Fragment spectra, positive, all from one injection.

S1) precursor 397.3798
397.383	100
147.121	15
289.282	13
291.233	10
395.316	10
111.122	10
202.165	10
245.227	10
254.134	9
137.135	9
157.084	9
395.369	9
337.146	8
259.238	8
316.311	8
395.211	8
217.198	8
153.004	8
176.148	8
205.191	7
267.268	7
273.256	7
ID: Best ion formula, uncertain: C29H49+. This scan alone may not settle the call. Retention 8.2 min.

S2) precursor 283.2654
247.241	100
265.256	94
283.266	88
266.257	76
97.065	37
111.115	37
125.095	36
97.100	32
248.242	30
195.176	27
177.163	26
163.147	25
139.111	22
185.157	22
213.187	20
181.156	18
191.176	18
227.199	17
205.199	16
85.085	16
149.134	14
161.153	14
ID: Mass differences fit H2O to 265.256. Retention 7.6 min.

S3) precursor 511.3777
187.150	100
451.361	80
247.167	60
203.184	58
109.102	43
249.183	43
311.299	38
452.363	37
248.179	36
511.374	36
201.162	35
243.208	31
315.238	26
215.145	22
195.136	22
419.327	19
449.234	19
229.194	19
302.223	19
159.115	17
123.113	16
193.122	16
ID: Best ion formula, uncertain: C33H51O4+. Much of the strong signal is not assigned to this ion. Retention 7.6 min.

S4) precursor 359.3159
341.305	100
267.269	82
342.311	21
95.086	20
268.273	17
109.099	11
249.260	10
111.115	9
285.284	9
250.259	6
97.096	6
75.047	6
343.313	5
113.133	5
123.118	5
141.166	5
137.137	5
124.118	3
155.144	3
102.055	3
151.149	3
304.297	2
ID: A weak lead: MG 18:0, C21H42O4, [M+H]+. This scan alone may not settle the call. (p = 0.54). Retention 7.7 min.
Peak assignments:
341.305: C21H41O3+ (H2O lost)
267.269: C18H35O+ (C3H8O3 lost)
113.133: C8H17+
95.086: C7H11+

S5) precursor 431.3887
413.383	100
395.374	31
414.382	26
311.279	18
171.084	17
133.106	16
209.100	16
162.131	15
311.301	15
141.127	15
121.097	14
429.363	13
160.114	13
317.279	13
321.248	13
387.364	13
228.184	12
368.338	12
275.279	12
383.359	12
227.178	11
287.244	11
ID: Best ion formula, uncertain: C29H51O2+. Retention 7.8 min.

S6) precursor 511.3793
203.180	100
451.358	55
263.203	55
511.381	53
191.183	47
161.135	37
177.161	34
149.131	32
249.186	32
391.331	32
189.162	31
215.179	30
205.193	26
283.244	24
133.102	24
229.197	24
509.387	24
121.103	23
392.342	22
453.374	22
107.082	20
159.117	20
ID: Best ion formula, uncertain: C33H51O4+. This scan alone may not settle the call. Retention 7.9 min.

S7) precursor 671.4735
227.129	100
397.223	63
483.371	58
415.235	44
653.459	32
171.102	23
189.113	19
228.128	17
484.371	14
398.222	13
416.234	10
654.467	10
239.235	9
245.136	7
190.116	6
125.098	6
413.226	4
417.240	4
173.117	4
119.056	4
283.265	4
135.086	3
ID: Best ion formula, uncertain: C37H67O10+. Retention 8.1 min.
Peak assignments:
653.459: C37H65O9+ (H2O lost)
483.371: C28H51O6+
415.235: C21H35O8+
397.223: C21H33O7+
245.136: C12H21O5+
239.235: C16H31O+
227.129: C12H19O4+
189.113: C9H17O4+
171.102: C9H15O3+

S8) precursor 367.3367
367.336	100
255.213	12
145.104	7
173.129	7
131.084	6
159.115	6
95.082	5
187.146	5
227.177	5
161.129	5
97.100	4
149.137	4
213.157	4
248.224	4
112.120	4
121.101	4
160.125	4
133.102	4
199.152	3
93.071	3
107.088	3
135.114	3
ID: Ion formula C27H43+; adduct and structure open. This scan alone may not settle the call. Retention 7.8 min.

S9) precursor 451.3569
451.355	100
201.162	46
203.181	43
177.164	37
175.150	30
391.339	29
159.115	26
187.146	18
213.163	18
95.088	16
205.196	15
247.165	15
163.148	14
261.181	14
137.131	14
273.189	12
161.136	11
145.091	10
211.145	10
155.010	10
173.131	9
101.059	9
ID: Ion formula C31H47O2+; adduct and structure open. Retention 7.9 min.

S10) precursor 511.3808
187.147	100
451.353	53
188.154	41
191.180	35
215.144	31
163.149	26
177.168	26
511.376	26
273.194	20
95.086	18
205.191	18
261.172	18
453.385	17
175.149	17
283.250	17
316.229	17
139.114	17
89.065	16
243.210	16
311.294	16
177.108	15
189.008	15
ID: Best ion formula, uncertain: C33H51O4+. This scan alone may not settle the call. Much of the strong signal is not assigned to this ion. Retention 7.7 min.

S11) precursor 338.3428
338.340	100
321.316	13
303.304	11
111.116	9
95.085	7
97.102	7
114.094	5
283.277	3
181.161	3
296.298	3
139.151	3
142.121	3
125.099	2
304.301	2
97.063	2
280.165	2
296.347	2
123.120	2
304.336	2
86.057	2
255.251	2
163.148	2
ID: Probably FA 22:1 amide, C22H43NO, as [M+H]+. Retention 8.3 min.

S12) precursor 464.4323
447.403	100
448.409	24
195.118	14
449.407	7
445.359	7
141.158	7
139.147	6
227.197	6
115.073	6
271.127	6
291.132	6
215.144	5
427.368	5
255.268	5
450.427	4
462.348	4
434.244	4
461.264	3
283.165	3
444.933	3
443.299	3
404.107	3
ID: Likely formula C26H54O5 ([M+NH4]+, ion C26H58NO5+). This scan alone may not settle the call. (p = 0.71). Retention 8.4 min.
Ranked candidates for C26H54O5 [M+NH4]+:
2-[2-[2-(2-octadecoxyethoxy)ethoxy]ethoxy]ethanol, CCCCCCCCCCCCCCCCCCOCCOCCOCCOCCO (31%)
not listed (69%)
Peak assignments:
447.403: C26H55O5+ (NH3 lost)
255.268: C17H35O+
139.147: C10H19+

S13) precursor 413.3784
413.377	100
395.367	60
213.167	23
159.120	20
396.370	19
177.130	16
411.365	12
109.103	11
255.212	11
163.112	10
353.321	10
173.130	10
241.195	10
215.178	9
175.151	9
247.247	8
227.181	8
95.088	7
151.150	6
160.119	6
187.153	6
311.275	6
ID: Ion formula C29H49O+; adduct and structure open. Retention 8.3 min.

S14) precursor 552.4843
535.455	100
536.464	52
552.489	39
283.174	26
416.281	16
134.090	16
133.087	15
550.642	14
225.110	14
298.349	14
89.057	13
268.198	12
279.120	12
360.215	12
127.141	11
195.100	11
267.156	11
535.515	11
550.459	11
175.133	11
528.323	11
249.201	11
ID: Best ion formula, uncertain: C30H66NO7+. This scan alone may not settle the call. Retention 8.3 min.

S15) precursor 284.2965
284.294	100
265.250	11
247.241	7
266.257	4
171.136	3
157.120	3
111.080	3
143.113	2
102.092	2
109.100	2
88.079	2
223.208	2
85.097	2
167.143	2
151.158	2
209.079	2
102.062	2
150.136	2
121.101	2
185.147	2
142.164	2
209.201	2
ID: Ion formula C18H38NO+; adduct and structure open. This scan alone may not settle the call. Retention 7.7 min.

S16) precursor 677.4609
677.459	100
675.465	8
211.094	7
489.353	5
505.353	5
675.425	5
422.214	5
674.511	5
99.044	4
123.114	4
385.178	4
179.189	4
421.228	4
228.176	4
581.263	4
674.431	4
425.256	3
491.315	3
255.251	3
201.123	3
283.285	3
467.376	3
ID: Best ion formula, uncertain: C37H66NaO9+. Another ion of the same compound would help confirm this. Retention 8.4 min.

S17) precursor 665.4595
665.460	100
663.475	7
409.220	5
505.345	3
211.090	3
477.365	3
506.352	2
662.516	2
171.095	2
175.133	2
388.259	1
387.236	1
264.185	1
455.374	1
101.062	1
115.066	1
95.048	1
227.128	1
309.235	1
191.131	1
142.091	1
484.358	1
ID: Ion formula C36H66NaO9+; adduct and structure open. Another ion of the same compound would help confirm this. Retention 8.1 min.

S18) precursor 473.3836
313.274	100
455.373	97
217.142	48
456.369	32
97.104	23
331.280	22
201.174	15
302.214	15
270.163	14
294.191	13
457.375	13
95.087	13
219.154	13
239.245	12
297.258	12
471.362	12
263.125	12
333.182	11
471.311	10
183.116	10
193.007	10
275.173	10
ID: Best ion formula, uncertain: C27H53O6+. (p = 0.72). Retention 7.7 min.
Peak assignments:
455.373: C27H51O5+ (H2O lost)
313.274: C19H37O3+
217.142: C11H21O4+
183.116: C14H15+

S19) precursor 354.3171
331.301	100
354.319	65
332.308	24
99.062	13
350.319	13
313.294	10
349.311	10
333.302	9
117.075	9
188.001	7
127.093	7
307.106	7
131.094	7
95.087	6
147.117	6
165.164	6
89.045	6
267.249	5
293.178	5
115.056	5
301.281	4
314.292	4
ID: Fragments with one fitting formula: 165.164 C12H21+, 147.117 C11H15+. Retention 7.7 min.

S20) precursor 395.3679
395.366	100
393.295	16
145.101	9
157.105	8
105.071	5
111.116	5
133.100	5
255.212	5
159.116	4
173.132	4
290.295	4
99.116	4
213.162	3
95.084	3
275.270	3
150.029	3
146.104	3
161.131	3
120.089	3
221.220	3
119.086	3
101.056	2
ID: Best ion formula, uncertain: C29H47+. Retention 8.3 min.

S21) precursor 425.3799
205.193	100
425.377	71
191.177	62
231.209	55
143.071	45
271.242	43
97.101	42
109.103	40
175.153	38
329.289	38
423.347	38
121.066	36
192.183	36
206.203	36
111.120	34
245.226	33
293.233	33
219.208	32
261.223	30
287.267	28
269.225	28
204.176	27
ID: Ion formula C30H49O+; adduct and structure open. This scan alone may not settle the call. Much of the strong signal is not assigned to this ion. Retention 8.1 min.

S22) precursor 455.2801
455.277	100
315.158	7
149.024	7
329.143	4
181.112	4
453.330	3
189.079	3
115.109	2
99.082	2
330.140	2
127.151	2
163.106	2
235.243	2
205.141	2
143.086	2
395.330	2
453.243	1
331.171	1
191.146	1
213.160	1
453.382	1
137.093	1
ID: Fragments with one fitting formula: 143.086 C11H11+, 99.082 C6H11O+. Retention 7.6 min.

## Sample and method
Source: Homo sapiens
Acquired on: maXis
Preparation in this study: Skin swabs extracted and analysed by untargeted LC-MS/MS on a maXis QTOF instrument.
Clinical group: healthy
Material: skin swab
Dataset: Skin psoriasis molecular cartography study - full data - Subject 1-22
